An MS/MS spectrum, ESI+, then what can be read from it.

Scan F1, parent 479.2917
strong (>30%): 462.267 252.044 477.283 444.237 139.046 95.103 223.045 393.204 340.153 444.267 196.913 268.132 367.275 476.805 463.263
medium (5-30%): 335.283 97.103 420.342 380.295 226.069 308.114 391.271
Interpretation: Neutral losses: NH3 to 462.267. Elutes at 7.4 min.

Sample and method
Source: Homo sapiens
MS platform: maXis
This injection: clinical group: healthy; method: C18 reverse phase, ESI positive, maXis; material: facial skin swab; extract: ethanol-water 1:1
Study: Shiseido skin samples
Accession: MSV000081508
